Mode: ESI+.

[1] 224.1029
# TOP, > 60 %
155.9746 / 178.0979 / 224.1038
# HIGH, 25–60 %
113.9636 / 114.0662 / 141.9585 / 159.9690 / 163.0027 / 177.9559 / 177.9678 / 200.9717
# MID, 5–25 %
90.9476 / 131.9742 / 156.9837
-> Ion formula probably C10H14N3O3+. The call may need more than this one scan. Much of the strong signal is not assigned to this ion. Eluted at 12.4 min.

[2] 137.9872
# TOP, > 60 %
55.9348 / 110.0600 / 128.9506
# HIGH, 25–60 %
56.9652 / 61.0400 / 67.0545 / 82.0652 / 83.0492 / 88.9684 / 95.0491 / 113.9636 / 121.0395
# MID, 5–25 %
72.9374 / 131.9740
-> Likely inorganic or metal-containing ion. This scan alone may not settle the call. Eluted at 12.4 min.

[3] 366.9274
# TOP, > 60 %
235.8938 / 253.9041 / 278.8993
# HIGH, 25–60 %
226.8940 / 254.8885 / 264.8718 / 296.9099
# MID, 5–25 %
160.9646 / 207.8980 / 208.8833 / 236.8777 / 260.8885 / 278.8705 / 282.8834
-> Likely inorganic or metal-containing ion. Eluted at 12.4 min.

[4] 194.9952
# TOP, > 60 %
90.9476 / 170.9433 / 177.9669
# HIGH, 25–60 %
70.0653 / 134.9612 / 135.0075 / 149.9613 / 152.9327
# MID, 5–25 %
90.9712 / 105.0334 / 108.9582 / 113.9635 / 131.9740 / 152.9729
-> Likely inorganic or metal-containing ion. Eluted at 12.4 min.

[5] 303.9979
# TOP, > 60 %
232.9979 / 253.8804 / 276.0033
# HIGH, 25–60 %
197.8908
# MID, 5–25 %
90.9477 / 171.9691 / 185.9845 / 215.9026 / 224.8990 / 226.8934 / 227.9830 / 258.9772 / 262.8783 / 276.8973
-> Likely inorganic or metal-containing ion. Eluted at 12.4 min.

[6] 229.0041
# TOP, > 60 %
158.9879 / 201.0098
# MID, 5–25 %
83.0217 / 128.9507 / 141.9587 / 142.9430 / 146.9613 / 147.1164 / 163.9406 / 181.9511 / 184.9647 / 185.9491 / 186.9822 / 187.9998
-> Precursor loses CO to 201.0098. No formula scored well. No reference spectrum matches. Eluted at 12.4 min.

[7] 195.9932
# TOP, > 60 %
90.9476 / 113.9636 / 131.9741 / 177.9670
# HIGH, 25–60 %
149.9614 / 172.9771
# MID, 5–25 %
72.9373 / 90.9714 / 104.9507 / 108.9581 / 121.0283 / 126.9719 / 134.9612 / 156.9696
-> Likely inorganic or metal-containing ion. Eluted at 12.4 min.

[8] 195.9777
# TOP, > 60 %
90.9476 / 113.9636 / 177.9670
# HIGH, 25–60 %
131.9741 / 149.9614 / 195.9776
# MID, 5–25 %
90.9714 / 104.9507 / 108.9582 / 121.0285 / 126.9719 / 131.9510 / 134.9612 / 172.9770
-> Likely inorganic or metal-containing ion. Eluted at 12.4 min.

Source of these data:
Source: Homo sapiens
Instrument: Q Exactive
Method: C18 RP-UHPLC, positive mode, Q Exactive
Material: urine
Clinical group: no diabetes, overweight
Data set: IIN - Seed Urine Data
